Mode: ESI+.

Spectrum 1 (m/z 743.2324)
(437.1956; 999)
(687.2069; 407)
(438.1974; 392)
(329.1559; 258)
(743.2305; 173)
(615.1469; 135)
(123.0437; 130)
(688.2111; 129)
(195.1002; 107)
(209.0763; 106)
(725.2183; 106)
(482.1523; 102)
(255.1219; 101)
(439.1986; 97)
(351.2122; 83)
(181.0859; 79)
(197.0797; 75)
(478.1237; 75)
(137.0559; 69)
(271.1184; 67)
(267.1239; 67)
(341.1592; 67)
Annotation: Unknown. Observed at 273 s.

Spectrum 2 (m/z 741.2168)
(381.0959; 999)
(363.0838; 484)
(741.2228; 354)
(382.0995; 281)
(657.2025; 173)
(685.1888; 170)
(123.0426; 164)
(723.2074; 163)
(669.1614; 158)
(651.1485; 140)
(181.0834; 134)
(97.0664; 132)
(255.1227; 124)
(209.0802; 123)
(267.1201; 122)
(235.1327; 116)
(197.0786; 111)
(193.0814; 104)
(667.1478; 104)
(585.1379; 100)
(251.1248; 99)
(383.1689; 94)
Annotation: Formula candidates: C38H38NaO14+, score 0.12. Losses from the precursor: H2O to 723.2074. Observed at 277 s.

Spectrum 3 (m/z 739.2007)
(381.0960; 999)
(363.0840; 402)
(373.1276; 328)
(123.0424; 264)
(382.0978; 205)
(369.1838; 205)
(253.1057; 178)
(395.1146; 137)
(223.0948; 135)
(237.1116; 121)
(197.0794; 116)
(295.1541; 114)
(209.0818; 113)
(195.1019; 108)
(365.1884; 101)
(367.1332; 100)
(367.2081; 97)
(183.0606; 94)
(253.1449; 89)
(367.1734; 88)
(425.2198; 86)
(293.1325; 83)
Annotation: Formula candidates: C23H39N4O23+, score 0.09. Observed at 279 s.

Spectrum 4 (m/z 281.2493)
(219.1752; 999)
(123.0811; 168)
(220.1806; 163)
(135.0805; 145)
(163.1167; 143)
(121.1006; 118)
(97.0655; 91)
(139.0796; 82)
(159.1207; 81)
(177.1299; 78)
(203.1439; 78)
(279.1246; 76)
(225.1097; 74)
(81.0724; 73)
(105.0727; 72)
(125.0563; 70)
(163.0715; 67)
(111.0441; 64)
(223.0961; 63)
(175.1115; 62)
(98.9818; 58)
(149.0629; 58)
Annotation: Tentative composition C18H33O2+. Observed at 290 s.
Peak assignments: 219.1752: C15H23O+; 135.0805: C9H11O+; 123.0811: C8H11O+; 121.1006: C9H13+; 111.0441: C6H7O2+; 97.0655: C6H9O+

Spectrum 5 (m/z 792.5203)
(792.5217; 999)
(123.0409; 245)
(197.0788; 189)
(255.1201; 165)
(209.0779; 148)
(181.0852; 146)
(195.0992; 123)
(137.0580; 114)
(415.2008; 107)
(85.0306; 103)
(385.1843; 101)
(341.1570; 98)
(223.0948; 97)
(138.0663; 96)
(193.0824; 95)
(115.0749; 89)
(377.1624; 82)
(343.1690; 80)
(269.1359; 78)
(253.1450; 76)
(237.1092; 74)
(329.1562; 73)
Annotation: Tentatively CCCCCCCC(=O)NCC(=O)NC(C)C(=O)NC(CC(C)C)C(=O)NC(C)(C)C(=O)NC(CO)C(=O)NC(C(=O)NC(CO)CC(C)C)C(C)CC or a related isomer (C38H71N7O9, [M+Na]+). This ion alone may not settle the call. Observed at 301 s.
Peak assignments: 792.5217: precursor; 138.0663: C6H8N3O+; 115.0749: C6H11O2+

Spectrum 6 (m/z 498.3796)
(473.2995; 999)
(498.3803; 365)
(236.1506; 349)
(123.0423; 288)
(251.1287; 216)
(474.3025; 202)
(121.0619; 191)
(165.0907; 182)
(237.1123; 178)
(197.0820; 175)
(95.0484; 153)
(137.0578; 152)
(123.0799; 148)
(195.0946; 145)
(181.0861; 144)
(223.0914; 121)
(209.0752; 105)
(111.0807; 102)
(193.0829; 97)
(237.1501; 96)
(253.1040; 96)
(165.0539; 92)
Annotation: Tentative composition C28H52NO6+. A better scan would help confirm this. Some main peaks are unassigned, so the spectrum may be mixed. Observed at 305 s.

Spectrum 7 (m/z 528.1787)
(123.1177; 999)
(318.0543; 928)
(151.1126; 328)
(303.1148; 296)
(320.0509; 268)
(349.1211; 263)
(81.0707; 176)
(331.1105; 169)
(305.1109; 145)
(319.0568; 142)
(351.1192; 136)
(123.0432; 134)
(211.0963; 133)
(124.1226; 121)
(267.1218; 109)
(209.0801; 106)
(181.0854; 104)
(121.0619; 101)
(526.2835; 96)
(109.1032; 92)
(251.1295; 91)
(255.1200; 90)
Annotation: By mass alone: 151.1126 C10H15O+, 123.1177 C9H15+, 81.0707 C6H9+. Observed at 314 s.

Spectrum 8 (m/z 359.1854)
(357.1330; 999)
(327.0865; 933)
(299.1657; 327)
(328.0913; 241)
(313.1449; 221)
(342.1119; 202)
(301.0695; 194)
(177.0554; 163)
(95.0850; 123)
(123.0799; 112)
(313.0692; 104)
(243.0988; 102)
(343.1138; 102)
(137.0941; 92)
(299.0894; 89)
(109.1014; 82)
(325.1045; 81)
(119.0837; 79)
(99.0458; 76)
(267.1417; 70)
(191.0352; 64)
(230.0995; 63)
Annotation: The ion is C21H27O5+. A better scan would help confirm this. Some main peaks are unassigned, so the spectrum may be mixed. Observed at 316 s.

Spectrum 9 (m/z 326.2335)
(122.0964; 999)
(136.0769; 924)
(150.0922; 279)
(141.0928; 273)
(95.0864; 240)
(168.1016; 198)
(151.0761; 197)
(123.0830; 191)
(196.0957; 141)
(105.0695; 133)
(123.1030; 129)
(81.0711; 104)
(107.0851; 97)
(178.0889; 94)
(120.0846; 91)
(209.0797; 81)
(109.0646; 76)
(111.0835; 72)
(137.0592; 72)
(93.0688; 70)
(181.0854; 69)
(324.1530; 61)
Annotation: Likely formula C18H31NO4 ([M+H]+, ion C18H32NO4+). Observed at 318 s.
Peak assignments: 181.0854: C10H13O3+; 168.1016: C9H14NO2+; 151.0761: C9H11O2+; 150.0922: C9H12NO+; 136.0769: C8H10NO+; 122.0964: C8H12N+; 109.0646: C7H9O+; 107.0851: C8H11+; 105.0695: C8H9+; 95.0864: C7H11+; 81.0711: C6H9+

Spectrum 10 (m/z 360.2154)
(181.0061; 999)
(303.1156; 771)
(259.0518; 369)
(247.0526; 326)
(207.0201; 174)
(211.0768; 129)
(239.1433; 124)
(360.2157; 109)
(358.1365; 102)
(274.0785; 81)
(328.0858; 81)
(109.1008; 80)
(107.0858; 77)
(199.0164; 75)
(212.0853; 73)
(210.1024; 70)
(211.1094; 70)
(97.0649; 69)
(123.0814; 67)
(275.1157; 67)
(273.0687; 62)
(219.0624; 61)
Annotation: By mass alone: 123.0814 C8H11O+, 109.1008 C8H13+, 107.0858 C8H11+. Observed at 326 s.

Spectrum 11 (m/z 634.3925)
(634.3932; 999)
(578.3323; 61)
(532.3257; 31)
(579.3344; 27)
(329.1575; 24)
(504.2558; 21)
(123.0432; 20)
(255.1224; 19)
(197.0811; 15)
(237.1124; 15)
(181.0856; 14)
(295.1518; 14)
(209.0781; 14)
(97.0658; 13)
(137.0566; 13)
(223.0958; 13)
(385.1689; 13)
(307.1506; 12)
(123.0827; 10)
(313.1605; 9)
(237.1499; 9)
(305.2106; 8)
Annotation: Losses from the precursor: C4H8 to 578.3323. By mass alone: 97.0658 C6H9O+. Observed at 363 s.

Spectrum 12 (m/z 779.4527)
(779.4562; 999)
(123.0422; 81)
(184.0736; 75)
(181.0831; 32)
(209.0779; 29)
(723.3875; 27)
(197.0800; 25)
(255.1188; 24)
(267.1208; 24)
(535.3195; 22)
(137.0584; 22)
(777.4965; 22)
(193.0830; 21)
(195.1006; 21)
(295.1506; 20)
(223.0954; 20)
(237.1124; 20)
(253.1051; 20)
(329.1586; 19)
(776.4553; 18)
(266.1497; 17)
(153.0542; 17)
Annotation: Losses from the precursor: C4H8 to 723.3875. Observed at 388 s.

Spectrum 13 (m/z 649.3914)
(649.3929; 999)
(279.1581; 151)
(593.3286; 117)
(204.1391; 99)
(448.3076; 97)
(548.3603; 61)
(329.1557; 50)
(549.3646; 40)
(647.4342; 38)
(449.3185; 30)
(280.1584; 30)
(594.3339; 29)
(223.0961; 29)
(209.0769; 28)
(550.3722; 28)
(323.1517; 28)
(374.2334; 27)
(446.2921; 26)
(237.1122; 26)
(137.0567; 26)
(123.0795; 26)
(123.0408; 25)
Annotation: Losses from the precursor: C4H8 to 593.3286. Observed at 397 s.

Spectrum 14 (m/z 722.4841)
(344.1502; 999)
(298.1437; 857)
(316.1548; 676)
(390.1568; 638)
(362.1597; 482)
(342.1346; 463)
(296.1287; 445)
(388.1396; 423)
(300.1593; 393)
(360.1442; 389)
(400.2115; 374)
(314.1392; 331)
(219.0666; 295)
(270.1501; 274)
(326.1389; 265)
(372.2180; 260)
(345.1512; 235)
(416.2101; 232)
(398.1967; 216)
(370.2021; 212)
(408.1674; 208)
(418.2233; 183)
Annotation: Formula candidates: C40H68NO10+, score 0.26. Observed at 405 s.

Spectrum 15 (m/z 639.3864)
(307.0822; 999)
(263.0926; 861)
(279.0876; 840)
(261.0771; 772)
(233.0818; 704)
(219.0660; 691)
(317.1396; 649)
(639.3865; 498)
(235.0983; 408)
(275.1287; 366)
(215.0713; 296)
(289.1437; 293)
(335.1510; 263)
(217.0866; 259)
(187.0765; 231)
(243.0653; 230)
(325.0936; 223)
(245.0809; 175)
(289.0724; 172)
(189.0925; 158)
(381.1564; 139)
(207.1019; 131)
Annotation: Tentative composition C36H56NaO8+. Observed at 405 s.
Peak assignments: 639.3865: precursor; 381.1564: C19H25O8+; 335.1510: C18H23O6+; 325.0936: C15H17O8+; 317.1396: C18H21O5+; 307.0822: C15H15O7+; 289.0724: C15H13O6+; 279.0876: C14H15O6+; 275.1287: C16H19O4+; 263.0926: C14H15O5+; 261.0771: C14H13O5+; 245.0809: C14H13O4+; 243.0653: C14H11O4+; 235.0983: C13H15O4+; 233.0818: C13H13O4+; 219.0660: C12H11O4+; 217.0866: C13H13O3+; 215.0713: C13H11O3+; 207.1019: C12H15O3+; 189.0925: C12H13O2+; 187.0765: C12H11O2+

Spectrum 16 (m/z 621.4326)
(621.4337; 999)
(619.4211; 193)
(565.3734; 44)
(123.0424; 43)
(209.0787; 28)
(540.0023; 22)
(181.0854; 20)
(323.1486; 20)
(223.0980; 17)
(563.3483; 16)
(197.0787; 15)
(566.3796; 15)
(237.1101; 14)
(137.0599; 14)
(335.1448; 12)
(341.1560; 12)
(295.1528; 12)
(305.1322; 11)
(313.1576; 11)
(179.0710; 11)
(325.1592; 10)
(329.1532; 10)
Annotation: Formula candidates: C34H62NaO8+, score 0.11. Losses from the precursor: C4H8 to 565.3734. Observed at 433 s.

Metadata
Organism: ChrysosporiumMerdarium
Mass spectrometer: impact HD
Preparation in this study: Fungi grown on Cheerios-based solid medium, extracted, and analysed by LC-MS/MS on a Bruker impact HD QTOF.
Material: fungal culture extract
Medium: Cheerios-based medium
Study: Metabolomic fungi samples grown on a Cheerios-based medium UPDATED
